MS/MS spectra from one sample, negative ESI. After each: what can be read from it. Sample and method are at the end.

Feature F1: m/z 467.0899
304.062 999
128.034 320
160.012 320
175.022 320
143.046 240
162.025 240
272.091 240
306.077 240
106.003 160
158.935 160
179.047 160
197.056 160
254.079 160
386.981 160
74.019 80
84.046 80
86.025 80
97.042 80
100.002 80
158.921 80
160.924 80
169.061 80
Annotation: Fragments with one fitting formula: 86.025 C3H4NO2-, 84.046 C4H6NO-. Retention time: 454 s.

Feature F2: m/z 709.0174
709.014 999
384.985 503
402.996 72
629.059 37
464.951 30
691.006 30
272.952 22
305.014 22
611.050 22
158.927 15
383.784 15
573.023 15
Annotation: Ion C18H24N4O20P3-, likely [M-H]- of C18H25N4O20P3; structure open. Retention time: 453 s.

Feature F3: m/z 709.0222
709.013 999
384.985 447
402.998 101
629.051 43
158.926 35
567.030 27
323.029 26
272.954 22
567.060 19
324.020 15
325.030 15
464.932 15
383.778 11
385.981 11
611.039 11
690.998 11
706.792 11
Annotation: Ion C18H24N4O20P3-, likely [M-H]- of C18H25N4O20P3; structure open. Likely class: Pyrimidine nucleotides. (p = 0.81). Retention time: 454 s.
Peak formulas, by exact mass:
709.013 precursor
629.051 C18H23N4O17P2- loss of HPO3
Possible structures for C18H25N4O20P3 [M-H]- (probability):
O=c1ccn(C2OC(COP(=O)(O)OP(=O)(O)OP(=O)(O)OCC3OC(n4ccc(=O)[nH]c4=O)C(O)C3O)C(O)C2O)c(=O)[nH]1 (0.28)
O=c1ccn(C2OC(COP(=O)(O)OC3C(COP(=O)(O)O)OC(n4ccc(=O)[nH]c4=O)C3O)C(OP(=O)(O)O)C2O)c(=O)[nH]1 (0.15)
O=c1ccn(C2OC(COP(=O)(OCC3OC(n4ccc(=O)[nH]c4=O)C(O)C3O)OP(=O)(O)OP(=O)(O)O)C(O)C2O)c(=O)[nH]1 (0.10)
O=c1ccn(C2OC(COP(=O)(O)OC3C(CO)OC(n4ccc(=O)[nH]c4=O)C3OP(=O)(O)OP(=O)(O)O)C(O)C2O)c(=O)[nH]1 (0.06)
O=c1ccn(C2OC(COP(=O)(O)OP(=O)(O)OC3C(COP(=O)(O)O)OC(n4ccc(=O)[nH]c4=O)C3O)C(O)C2O)c(=O)[nH]1 (in silico) (0.04)
other (0.37)

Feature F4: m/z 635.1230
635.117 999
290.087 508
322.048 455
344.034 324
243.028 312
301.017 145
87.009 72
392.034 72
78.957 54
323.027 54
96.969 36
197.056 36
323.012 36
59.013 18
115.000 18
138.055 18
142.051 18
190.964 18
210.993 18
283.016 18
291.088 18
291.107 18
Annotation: [M+Na-2H]- of C20H31N4O16P; best candidate, uncertain: CMP-N-acetyl-beta-neuraminate, CC(=O)NC1C(O)CC(OP(=O)(O)OCC2OC(n3ccc(N)nc3=O)C(O)C2O)(C(=O)O)OC1C(O)C(O)CO. Likely class: Pyrimidine nucleotides. Another ion of the same compound would help confirm this. (p = 0.68). Retention time: 449 s.
Peak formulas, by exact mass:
635.117 precursor
96.969 H2O4P-

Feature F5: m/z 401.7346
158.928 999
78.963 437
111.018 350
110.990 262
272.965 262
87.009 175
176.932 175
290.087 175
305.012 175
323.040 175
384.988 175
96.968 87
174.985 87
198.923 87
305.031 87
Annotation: Likely inorganic or metal-containing ion. (p = 0.80). Retention time: 453 s.

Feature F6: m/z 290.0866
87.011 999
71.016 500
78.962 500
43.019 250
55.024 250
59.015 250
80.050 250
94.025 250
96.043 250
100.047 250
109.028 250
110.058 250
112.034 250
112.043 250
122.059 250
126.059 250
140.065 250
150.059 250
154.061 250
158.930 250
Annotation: Ion formula probably C11H16NO8-. This scan alone may not settle the call. Some main peaks are unassigned, so the spectrum may be mixed. Retention time: 452 s.

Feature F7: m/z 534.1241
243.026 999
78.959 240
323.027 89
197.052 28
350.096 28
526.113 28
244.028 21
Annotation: Ion C17H29NO16P-, likely [M-H]- of C17H30NO16P; structure open. (p = 0.83). Retention time: 450 s.
Peak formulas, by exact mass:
323.027 C10H11O12-
243.026 C6H12O8P-
78.959 O3P-
Possible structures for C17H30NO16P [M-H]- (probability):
COC1OC(COP(=O)(O)OC2(C(=O)O)CC(O)C(NC(C)=O)C(C(O)C(O)CO)O2)C(O)C1O (0.48)
CC(=O)NC1C(O)CC(OP(=O)(O)OC2OC(C)C(O)C(O)C2O)(C(=O)O)OC1C(O)C(O)CO (in silico) (0.04)
other (0.48)

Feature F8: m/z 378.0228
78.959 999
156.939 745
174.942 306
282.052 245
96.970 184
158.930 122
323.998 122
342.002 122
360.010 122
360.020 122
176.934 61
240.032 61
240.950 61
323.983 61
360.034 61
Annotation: Likely inorganic or metal-containing ion. (p = 0.80). Retention time: 458 s.

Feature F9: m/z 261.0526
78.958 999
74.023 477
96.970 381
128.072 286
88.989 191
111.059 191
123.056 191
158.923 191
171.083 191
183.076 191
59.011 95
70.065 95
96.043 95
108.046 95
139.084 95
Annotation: Likely inorganic or metal-containing ion. This scan alone may not settle the call. (p = 0.78). Retention time: 450 s.

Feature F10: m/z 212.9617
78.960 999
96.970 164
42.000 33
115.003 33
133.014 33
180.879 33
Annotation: Likely inorganic or metal-containing ion. This scan alone may not settle the call. (p = 0.78). Retention time: 449 s.

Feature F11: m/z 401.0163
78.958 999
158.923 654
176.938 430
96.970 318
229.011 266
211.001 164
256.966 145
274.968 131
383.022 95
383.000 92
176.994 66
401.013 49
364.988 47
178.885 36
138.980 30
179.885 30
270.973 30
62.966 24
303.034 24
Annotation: [M-H]- of C10H16N2O11P2; a weak lead is TDP, Cc1cn(C2CC(O)C(COP(=O)(O)OP(=O)(O)O)O2)c(=O)[nH]c1=O or something close to it. (p = 0.57). Retention time: 456 s.
Peak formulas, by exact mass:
401.013 precursor
96.970 H2O4P-
78.958 O3P-
Possible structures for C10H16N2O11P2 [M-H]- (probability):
TDP, Cc1cn(C2CC(O)C(COP(=O)(O)OP(=O)(O)O)O2)c(=O)[nH]c1=O (0.09)
Thymidine-3',5'-diphosphate, Cc1cn(C2CC(OP(=O)(O)O)C(COP(=O)(O)O)O2)c(=O)[nH]c1=O (0.08)
other (0.83)

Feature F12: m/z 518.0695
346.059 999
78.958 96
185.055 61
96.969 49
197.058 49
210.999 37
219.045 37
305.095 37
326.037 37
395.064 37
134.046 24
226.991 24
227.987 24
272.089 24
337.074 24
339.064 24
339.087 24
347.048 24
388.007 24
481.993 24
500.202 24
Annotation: No annotation. Retention time: 450 s.

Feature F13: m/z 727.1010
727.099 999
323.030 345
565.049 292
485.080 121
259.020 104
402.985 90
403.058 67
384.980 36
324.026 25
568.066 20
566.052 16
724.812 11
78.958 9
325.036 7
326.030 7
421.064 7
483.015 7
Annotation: [M-H]- of C21H34N2O22P2; a weak lead is O=c1ccn(C2OC(COP(=O)(O)OP(=O)(O)OC3OC(CO)C(OC4OC(CO)C(O)C(O)C4O)C(O)C3O)C(O)C2O)c(=O)[nH]1 or something close to it. (p = 0.52). Retention time: 456 s.
Peak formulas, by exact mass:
727.099 precursor
565.049 C15H23N2O17P2- loss of C6H10O5
Possible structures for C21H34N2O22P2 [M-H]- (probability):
O=c1ccn(C2OC(COP(=O)(O)OP(=O)(O)OC3OC(CO)C(OC4OC(CO)C(O)C(O)C4O)C(O)C3O)C(O)C2O)c(=O)[nH]1 (0.18)
O=c1nc(OC2OC(CO)C(O)C(O)C2O)ccn1C1OC(COP(=O)(O)OP(=O)(O)OC2OC(CO)C(O)C(O)C2O)C(O)C1O (in silico) (0.04)
O=c1ccn(C2OC(COP(=O)(OC3OC(CO)C(O)C(O)C3O)OP(=O)(O)OC3OC(CO)C(O)C(O)C3O)C(O)C2O)c(=O)[nH]1 (in silico) (0.03)
other (0.75)

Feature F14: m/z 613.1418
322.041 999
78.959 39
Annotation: [M-H]- of C20H31N4O16P; best candidate, uncertain: CMP-N-acetyl-beta-neuraminate, CC(=O)NC1C(O)CC(OP(=O)(O)OCC2OC(n3ccc(N)nc3=O)C(O)C2O)(C(=O)O)OC1C(O)C(O)CO. Likely class: Pyrimidine nucleotides. This scan alone may not settle the call. (p = 0.70). Retention time: 452 s.
Possible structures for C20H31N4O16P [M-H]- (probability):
CMP-N-acetyl-beta-neuraminate, CC(=O)NC1C(O)CC(OP(=O)(O)OCC2OC(n3ccc(N)nc3=O)C(O)C2O)(C(=O)O)OC1C(O)C(O)CO (0.70)
other (0.30)

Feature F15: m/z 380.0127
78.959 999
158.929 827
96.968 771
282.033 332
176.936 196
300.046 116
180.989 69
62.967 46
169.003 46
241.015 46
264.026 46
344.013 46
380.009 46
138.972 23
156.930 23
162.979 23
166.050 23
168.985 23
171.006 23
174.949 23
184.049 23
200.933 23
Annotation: Neutral losses: HPO3 to 300.046, H3PO4 to 282.033. Retention time: 456 s.

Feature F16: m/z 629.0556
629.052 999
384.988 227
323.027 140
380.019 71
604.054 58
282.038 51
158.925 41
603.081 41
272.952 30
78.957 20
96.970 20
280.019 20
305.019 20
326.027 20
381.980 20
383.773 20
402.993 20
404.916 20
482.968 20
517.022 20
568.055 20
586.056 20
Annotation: Ion C18H23N4O17P2-, likely [M-H]- of C18H24N4O17P2; structure open. Likely class: Pyrimidine nucleotides. (p = 0.75). Retention time: 452 s.
Peak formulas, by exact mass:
629.052 precursor
96.970 H2O4P-
Possible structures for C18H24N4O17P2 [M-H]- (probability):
O=c1ccn(C2OC(COP(=O)(O)OP(=O)(O)OCC3OC(n4ccc(=O)[nH]c4=O)C(O)C3O)C(O)C2O)c(=O)[nH]1 (0.38)
O=c1ccn(C2OC(COP(=O)(O)OC3C(COP(=O)(O)O)OC(n4ccc(=O)[nH]c4=O)C3O)C(O)C2O)c(=O)[nH]1 (0.05)
O=c1ccn(C2OC(COP(=O)(O)OP(=O)(O)C(O)C3OC(n4ccc(=O)[nH]c4=O)C(O)C3O)C(O)C2O)c(=O)[nH]1 (0.03)
O=c1ccn(C2OC(COP(=O)(O)OC3C(O)C(CO)OC3n3ccc(=O)[nH]c3=O)C(OP(=O)(O)O)C2O)c(=O)[nH]1 (0.03)
O=c1ccn(C2OC(COP(=O)(O)OC3C(O)C(CO)OC3n3ccc(=O)[nH]c3=O)C(O)C2OP(=O)(O)O)c(=O)[nH]1 (0.03)
other (0.48)

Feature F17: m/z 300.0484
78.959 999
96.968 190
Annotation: [M-H]- of C8H16NO9P; best candidate, uncertain: N-Acetyl-D-Glucosamine 6-Phosphate, CC(=O)NC1C(O)OC(COP(=O)(O)O)C(O)C1O. Likely class: Organooxygen compounds. (p = 0.61). Retention time: 452 s.
Peak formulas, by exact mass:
78.959 O3P-
Possible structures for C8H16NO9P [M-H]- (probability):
N-Acetyl-D-Glucosamine 6-Phosphate, CC(=O)NC1C(O)OC(COP(=O)(O)O)C(O)C1O (0.61)
CC(=O)NC(C=O)C(O)C(O)C(O)COP(=O)(O)O (0.07)
other (0.32)

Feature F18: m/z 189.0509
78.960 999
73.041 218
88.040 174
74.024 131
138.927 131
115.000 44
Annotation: Ion formula C6H9N2O5-; adduct and structure open. Some main peaks are unassigned, so the spectrum may be mixed. Retention time: 451 s.

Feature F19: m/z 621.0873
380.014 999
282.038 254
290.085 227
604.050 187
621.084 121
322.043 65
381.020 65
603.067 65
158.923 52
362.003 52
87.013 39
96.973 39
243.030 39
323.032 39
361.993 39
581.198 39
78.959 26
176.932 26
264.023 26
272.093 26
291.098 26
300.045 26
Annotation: Ion formula probably C17H27N4O17P2-. (p = 0.66). Retention time: 450 s.

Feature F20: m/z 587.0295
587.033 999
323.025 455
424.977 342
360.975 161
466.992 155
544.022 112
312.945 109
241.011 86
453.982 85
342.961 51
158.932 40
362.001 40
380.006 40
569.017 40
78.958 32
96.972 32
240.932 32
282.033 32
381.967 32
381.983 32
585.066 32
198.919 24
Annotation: [M+Na-2H]- of C15H24N2O17P2; probably Uridine diphosphate glucose, O=c1nc(O)ccn1C1OC(COP(=O)(O)OP(=O)(O)OC2OC(CO)C(O)C(O)C2O)C(O)C1O or a near isomer. Likely class: Pyrimidine nucleotides. Another ion of the same compound would help confirm this. (p = 0.83). Retention time: 452 s.
Peak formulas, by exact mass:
587.033 precursor
569.017 C15H20N2NaO16P2- loss of H2O
544.022 C14H21NNaO16P2- loss of HNCO
424.977 C9H12N2NaO12P2- loss of C6H10O5
240.932 C4H3O8P2-
198.919 C2HO7P2-
78.958 O3P-

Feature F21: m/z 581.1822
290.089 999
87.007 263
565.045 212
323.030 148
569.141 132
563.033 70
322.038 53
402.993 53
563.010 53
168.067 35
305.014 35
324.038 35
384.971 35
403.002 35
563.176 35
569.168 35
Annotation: Ion formula probably C22H33N2O16-. Another ion of the same compound would help confirm this. (p = 0.71). Retention time: 451 s.
Peak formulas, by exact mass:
290.089 C11H16NO8-

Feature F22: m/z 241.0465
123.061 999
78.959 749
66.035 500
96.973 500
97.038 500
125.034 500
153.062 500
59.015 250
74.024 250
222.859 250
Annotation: Fragments with one fitting formula: 74.024 C2H4NO2-, 66.035 C4H4N-, 59.015 C2H3O2-. Often a marker: 74.024 (glycinate); isomers are possible. Retention time: 449 s.

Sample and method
Organism or sample type: Homo sapiens
Instrument: ABI Sciex 6600 TripleTOF
Study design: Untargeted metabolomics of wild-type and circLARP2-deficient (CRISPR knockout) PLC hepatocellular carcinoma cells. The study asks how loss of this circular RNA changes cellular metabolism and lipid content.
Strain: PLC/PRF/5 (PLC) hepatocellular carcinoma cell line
Material: Cultured cells
Genotype: circLARP2 knockout
Run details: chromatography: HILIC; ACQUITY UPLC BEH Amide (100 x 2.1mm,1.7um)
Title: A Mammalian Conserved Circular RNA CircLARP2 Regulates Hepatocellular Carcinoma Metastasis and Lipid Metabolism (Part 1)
